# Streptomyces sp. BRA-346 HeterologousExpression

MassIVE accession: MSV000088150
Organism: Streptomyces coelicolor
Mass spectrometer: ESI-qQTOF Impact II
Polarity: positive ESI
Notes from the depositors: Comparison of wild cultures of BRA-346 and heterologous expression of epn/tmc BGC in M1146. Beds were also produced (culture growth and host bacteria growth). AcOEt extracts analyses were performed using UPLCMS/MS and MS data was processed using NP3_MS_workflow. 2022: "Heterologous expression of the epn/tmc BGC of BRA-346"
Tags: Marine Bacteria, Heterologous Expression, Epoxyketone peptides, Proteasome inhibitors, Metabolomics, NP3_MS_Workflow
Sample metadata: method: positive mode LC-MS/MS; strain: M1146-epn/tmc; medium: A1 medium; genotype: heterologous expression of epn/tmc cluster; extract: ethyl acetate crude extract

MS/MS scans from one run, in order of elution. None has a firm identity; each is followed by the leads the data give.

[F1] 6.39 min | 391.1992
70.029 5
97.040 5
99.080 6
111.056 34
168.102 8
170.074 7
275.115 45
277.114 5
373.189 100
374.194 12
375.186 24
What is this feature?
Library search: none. Candidate ion formulas, none certain: C24H27N2O3+ (score 0.59, explains 88%). Top candidate: [M+H]+ of C24H26N2O3. Under C24H27N2O3+: peaks explained: 373.189 C24H25N2O2+, 275.115 C18H15N2O+, 168.102 C9H14NO2+, 111.056 C5H7N2O+, 99.080 C6H11O+, 97.040 C4H5N2O+, 70.029 C3H4NO+. Mass differences fit H2O to 373.189.

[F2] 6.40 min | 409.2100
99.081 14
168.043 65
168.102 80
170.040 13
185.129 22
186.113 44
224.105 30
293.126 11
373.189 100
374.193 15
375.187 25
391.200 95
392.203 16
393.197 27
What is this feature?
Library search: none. No confident formula. Mass differences fit H2O to 391.200, 2 H2O to 373.189.

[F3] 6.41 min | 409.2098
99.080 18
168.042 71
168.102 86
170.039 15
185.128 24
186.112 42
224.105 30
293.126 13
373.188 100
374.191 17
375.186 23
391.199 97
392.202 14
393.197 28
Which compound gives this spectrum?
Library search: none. No confident formula. Mass differences fit H2O to 391.199, 2 H2O to 373.188.

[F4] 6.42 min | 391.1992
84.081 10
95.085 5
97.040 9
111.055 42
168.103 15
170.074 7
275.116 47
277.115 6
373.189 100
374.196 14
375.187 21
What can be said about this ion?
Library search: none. Candidate ion formulas, none certain: C16H31N4O5S+ (score 0.10, explains 84%). Mass differences fit H2O to 373.189. Low-mass fragments fit 111.055 C5H7N2O+, 97.040 C4H5N2O+, 84.081 C5H10N+.

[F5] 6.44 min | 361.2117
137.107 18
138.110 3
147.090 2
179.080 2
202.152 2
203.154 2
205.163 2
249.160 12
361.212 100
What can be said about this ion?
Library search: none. Candidate ion formulas, none certain: C20H29N2O4+ (score 0.35, explains 72%). Low-mass fragments fit 137.107 C8H13N2+.

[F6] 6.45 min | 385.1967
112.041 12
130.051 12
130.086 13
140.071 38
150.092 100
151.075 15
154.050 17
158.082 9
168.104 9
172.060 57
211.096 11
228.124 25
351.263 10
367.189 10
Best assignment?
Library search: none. Candidate ion formulas, none certain: C18H29N2O7+ (score 0.64, explains 81%). Top candidate: [M+H]+ of C18H28N2O7. Under C18H29N2O7+: main product ions: 367.189 C18H27N2O6+, 228.124 C11H18NO4+, 211.096 C11H15O4+, 172.060 C7H10NO4+, 158.082 C7H12NO3+, 154.050 C7H8NO3+, 151.075 C9H11O2+, 150.092 C9H12NO+, 140.071 C7H10NO2+, 130.086 C6H12NO2+, 130.051 C5H8NO3+.

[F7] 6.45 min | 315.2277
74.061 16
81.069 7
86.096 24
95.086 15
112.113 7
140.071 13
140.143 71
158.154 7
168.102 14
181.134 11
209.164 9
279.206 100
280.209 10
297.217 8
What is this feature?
C16H31N2O4+; most likely C16H30N2O4 as [M+H]+. No structure assigned. Class: Carboxylic acids and derivatives. Confidence 0.85.
Peaks:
- 74.061 = C3H8NO+
- 81.069 = C6H9+
- 86.096 = C5H12N+
- 95.086 = C7H11+
- 112.113 = C7H14N+
- 140.071 = C7H10NO2+
- 140.143 = C9H18N+
- 158.154 = C9H20NO+
- 168.102 = C9H14NO2+
- 181.134 = C10H17N2O+
- 209.164 = C12H21N2O+
- 279.206 = C16H27N2O2+ (loss of 2 H2O)
- 297.217 = C16H29N2O3+ (loss of H2O)

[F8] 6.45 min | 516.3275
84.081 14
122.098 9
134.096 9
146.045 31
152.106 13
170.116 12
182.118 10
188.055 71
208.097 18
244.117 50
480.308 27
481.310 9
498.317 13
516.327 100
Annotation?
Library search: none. No confident formula. Mass differences fit H2O to 498.317, 2 H2O to 480.308. Low-mass fragments fit 134.096 C9H12N+, 122.098 C8H12N+, 84.081 C5H10N+.

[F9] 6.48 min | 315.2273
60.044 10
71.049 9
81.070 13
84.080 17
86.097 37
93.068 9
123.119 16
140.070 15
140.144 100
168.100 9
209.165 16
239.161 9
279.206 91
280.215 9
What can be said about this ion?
C16H31N2O4+; most likely C16H30N2O4 as [M+H]+. No structure assigned. Class: Carboxylic acids and derivatives. Confidence 0.85.
Peaks:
- 60.044 = C2H6NO+
- 71.049 = C4H7O+
- 81.070 = C6H9+
- 84.080 = C5H10N+
- 86.097 = C5H12N+
- 93.068 = C7H9+
- 140.070 = C7H10NO2+
- 140.144 = C9H18N+
- 209.165 = C12H21N2O+
- 279.206 = C16H27N2O2+ (loss of 2 H2O)

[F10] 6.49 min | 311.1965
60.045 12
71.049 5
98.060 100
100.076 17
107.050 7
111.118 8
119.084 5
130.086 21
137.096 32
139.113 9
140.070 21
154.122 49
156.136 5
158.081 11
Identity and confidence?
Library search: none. Candidate ion formulas, none certain: C16H27N2O4+ (score 0.46, explains 87%). Low-mass fragments fit 111.118 C8H15+, 60.045 C2H6NO+.

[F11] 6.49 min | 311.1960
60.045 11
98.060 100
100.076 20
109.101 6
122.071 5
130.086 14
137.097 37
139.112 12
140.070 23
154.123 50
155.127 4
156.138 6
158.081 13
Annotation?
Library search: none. Candidate ion formulas, none certain: C16H27N2O4+ (score 0.41, explains 89%). Low-mass fragments fit 109.101 C8H13+, 60.045 C2H6NO+.

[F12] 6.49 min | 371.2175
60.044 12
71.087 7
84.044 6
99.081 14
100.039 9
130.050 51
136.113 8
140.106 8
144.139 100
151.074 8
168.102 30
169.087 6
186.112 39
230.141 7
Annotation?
Ion formula probably C18H31N2O6+. Confidence 0.51.
Peaks:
- 60.044 = C2H6NO+
- 71.087 = C5H11+
- 84.044 = C4H6NO+
- 99.081 = C6H11O+
- 100.039 = C4H6NO2+
- 130.050 = C5H8NO3+
- 136.113 = C9H14N+
- 140.106 = C8H14NO+
- 144.139 = C8H18NO+
- 151.074 = C9H11O2+
- 168.102 = C9H14NO2+
- 169.087 = C9H13O3+
- 186.112 = C9H16NO3+

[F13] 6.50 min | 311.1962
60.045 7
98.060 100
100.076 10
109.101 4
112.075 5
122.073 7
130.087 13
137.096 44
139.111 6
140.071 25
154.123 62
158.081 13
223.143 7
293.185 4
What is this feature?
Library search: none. Candidate ion formulas, none certain: C16H27N2O4+ (score 0.87, explains 92%). Top candidate: [M+H]+ of C16H26N2O4. Under C16H27N2O4+: fragment formulas: 293.185 C16H25N2O3+, 223.143 C12H19N2O2+, 158.081 C7H12NO3+, 154.123 C9H16NO+, 140.071 C7H10NO2+, 139.111 C9H15O+, 137.096 C9H13O+, 130.087 C6H12NO2+, 112.075 C6H10NO+, 109.101 C8H13+, 100.076 C5H10NO+, 98.060 C5H8NO+, 60.045 C2H6NO+.

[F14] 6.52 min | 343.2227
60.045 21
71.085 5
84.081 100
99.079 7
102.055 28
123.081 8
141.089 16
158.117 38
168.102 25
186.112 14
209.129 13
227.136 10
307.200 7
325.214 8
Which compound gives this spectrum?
C17H31N2O5+; most likely C17H30N2O5 as [M+H]+. No structure assigned. Class: Carboxylic acids and derivatives. Confidence 0.87.
Peaks:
- 60.045 = C2H6NO+
- 71.085 = C5H11+
- 84.081 = C5H10N+
- 102.055 = C4H8NO2+
- 123.081 = C8H11O+
- 158.117 = C8H16NO2+
- 168.102 = C9H14NO2+
- 186.112 = C9H16NO3+
- 209.129 = C11H17N2O2+
- 307.200 = C17H27N2O3+ (loss of 2 H2O)
- 325.214 = C17H29N2O4+ (loss of H2O)

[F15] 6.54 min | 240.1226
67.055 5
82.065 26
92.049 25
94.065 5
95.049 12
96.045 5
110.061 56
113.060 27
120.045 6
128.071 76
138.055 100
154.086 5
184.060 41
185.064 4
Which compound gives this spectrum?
Ion formula probably C12H18NO4+. Confidence 0.68.
Peaks:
- 67.055 = C5H7+
- 82.065 = C5H8N+
- 92.049 = C6H6N+
- 94.065 = C6H8N+
- 95.049 = C6H7O+
- 96.045 = C5H6NO+
- 110.061 = C6H8NO+
- 113.060 = C6H9O2+
- 120.045 = C7H6NO+
- 128.071 = C6H10NO2+
- 138.055 = C7H8NO2+
- 154.086 = C8H12NO2+ (loss of C4H6O2)
- 184.060 = C8H10NO4+ (loss of C4H8)

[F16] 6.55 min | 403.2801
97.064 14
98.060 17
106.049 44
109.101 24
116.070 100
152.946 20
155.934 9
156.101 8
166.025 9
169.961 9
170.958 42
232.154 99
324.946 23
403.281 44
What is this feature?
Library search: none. Candidate ion formulas, none certain: C20H39N2O6+ (score 0.14, explains 65%). Low-mass fragments fit 116.070 C5H10NO2+, 106.049 C3H8NO3+.

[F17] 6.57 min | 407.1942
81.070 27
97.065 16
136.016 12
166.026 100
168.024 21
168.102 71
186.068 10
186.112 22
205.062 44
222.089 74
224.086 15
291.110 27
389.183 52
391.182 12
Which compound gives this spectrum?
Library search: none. No confident formula. Mass differences fit H2O to 389.183. Low-mass fragments fit 81.070 C6H9+.

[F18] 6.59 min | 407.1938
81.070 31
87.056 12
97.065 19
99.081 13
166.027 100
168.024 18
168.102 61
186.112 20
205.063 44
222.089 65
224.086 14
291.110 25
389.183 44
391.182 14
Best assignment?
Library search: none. Candidate ion formulas, none certain: C21H28FN2O5+ (score 0.35, explains 100%). Mass differences fit H2O to 389.183. Low-mass fragments fit 87.056 C3H7N2O+, 81.070 C6H9+.

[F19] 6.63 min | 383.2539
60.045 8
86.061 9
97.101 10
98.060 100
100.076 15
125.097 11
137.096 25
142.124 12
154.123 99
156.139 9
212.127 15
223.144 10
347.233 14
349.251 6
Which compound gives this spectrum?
C20H35N2O5+; most likely C20H34N2O5 as [M+H]+. No structure assigned. Confidence 0.76.
Ranked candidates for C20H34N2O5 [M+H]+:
- CC(C)CC(NC(=O)C(CO)NC(=O)CC1CCCCC1)C(=O)C1(C)CO1 (in silico) 0.15
- not listed 0.85
Peaks:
- 60.045 = C2H6NO+
- 86.061 = C4H8NO+
- 97.101 = C7H13+
- 98.060 = C5H8NO+
- 100.076 = C5H10NO+
- 125.097 = C8H13O+
- 137.096 = C9H13O+
- 142.124 = C8H16NO+
- 154.123 = C9H16NO+
- 156.139 = C9H18NO+
- 212.127 = C11H18NO3+
- 223.144 = C12H19N2O2+
- 347.233 = C20H31N2O3+ (loss of 2 H2O)

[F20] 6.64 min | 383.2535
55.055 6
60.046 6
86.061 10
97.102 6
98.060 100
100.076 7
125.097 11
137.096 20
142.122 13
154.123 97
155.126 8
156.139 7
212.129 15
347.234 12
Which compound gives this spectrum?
C20H35N2O5+; most likely C20H34N2O5 as [M+H]+. No structure assigned. Class: Carboxylic acids and derivatives. Confidence 0.76.
Ranked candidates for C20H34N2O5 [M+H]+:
- CC(C)CC(NC(=O)C(CO)NC(=O)CC1CCCCC1)C(=O)C1(C)CO1 (in silico) 0.15
- not listed 0.85
Peaks:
- 55.055 = C4H7+
- 60.046 = C2H6NO+
- 86.061 = C4H8NO+
- 97.102 = C7H13+
- 98.060 = C5H8NO+
- 100.076 = C5H10NO+
- 125.097 = C8H13O+
- 137.096 = C9H13O+
- 142.122 = C8H16NO+
- 154.123 = C9H16NO+
- 156.139 = C9H18NO+
- 212.129 = C11H18NO3+
- 347.234 = C20H31N2O3+ (loss of 2 H2O)

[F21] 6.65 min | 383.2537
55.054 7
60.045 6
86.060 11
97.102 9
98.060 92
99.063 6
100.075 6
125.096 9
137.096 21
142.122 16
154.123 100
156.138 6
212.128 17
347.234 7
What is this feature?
C20H35N2O5+; most likely C20H34N2O5 as [M+H]+. No structure assigned. Class: Carboxylic acids and derivatives. Confidence 0.76.
Ranked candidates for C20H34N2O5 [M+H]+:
- CC(C)CC(NC(=O)C(CO)NC(=O)CC1CCCCC1)C(=O)C1(C)CO1 (in silico) 0.15
- not listed 0.85
Peaks:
- 55.054 = C4H7+
- 60.045 = C2H6NO+
- 86.060 = C4H8NO+
- 97.102 = C7H13+
- 98.060 = C5H8NO+
- 100.075 = C5H10NO+
- 125.096 = C8H13O+
- 137.096 = C9H13O+
- 142.122 = C8H16NO+
- 154.123 = C9H16NO+
- 156.138 = C9H18NO+
- 212.128 = C11H18NO3+
- 347.234 = C20H31N2O3+ (loss of 2 H2O)

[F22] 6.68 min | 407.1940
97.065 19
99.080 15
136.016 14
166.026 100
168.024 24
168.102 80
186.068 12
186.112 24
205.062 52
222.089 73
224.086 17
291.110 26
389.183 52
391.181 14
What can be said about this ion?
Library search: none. Candidate ion formulas, none certain: C19H27N4O6+ (score 0.10, explains 96%). Mass differences fit H2O to 389.183.

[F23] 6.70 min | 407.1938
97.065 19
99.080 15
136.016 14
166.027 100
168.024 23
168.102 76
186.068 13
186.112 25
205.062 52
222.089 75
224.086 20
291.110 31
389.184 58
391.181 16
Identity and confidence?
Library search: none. Candidate ion formulas, none certain: C21H28FN2O5+ (score 0.35, explains 97%). Mass differences fit H2O to 389.184.

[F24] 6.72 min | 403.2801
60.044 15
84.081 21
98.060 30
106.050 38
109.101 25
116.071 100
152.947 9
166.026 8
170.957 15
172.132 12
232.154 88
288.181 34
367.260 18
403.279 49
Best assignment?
Ion formula probably C20H39N2O6+. Another ion of the same compound would help confirm this. Confidence 0.86.
Peaks:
- 60.044 = C2H6NO+
- 84.081 = C5H10N+
- 98.060 = C5H8NO+
- 106.050 = C3H8NO3+
- 109.101 = C8H13+
- 116.071 = C5H10NO2+
- 172.132 = C9H18NO2+
- 232.154 = C11H22NO4+
- 288.181 = C14H26NO5+
- 367.260 = C20H35N2O4+ (loss of 2 H2O)
- 403.279 = C20H39N2O6+ precursor

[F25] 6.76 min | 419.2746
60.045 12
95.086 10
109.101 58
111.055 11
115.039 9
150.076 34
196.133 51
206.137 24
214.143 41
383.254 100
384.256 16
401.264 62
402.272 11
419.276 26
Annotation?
Ion formula probably C20H39N2O7+. Confidence 0.81.
Peaks:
- 60.045 = C2H6NO+
- 95.086 = C7H11+
- 109.101 = C8H13+
- 111.055 = C5H7N2O+
- 115.039 = C5H7O3+
- 150.076 = C5H12NO4+
- 196.133 = C11H18NO2+
- 206.137 = C9H20NO4+
- 214.143 = C11H20NO3+
- 383.254 = C20H35N2O5+ (loss of 2 H2O)
- 401.264 = C20H37N2O6+ (loss of H2O)
- 419.276 = C20H39N2O7+ precursor

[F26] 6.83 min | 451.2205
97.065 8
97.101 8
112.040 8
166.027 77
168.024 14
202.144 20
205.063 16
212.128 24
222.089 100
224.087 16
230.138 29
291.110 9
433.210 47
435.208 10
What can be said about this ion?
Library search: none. No confident formula. Mass differences fit H2O to 433.210. Low-mass fragments fit 112.040 C5H6NO2+, 97.101 C7H13+.

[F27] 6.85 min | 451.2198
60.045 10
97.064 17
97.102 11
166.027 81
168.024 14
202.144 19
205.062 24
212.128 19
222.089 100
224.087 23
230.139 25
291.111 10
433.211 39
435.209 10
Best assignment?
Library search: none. No confident formula. Mass differences fit H2O to 433.211. Low-mass fragments fit 97.102 C7H13+, 60.045 C2H6NO+.

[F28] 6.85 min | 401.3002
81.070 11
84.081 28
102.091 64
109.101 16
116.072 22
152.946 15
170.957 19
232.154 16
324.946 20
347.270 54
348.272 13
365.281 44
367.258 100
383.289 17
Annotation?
Ion formula probably C21H41N2O5+. Confidence 0.59.
Peaks:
- 81.070 = C6H9+
- 84.081 = C5H10N+
- 102.091 = C5H12NO+
- 109.101 = C8H13+
- 116.072 = C5H10NO2+
- 232.154 = C11H22NO4+
- 347.270 = C21H35N2O2+ (loss of 3 H2O)
- 365.281 = C21H37N2O3+ (loss of 2 H2O)
- 367.258 = C20H35N2O4+ (loss of CH6O)
- 383.289 = C21H39N2O4+ (loss of H2O)

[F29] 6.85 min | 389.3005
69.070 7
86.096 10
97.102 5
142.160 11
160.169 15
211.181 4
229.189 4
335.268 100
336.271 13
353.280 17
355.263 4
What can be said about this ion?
C20H41N2O5+; most likely C20H40N2O5 as [M+H]+. No structure assigned. Class: Carboxylic acids and derivatives. Confidence 0.83.
Peaks:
- 69.070 = C5H9+
- 86.096 = C5H12N+
- 97.102 = C7H13+
- 142.160 = C9H20N+
- 160.169 = C9H22NO+
- 211.181 = C12H23N2O+
- 229.189 = C12H25N2O2+
- 335.268 = C20H35N2O2+ (loss of 3 H2O)
- 353.280 = C20H37N2O3+ (loss of 2 H2O)
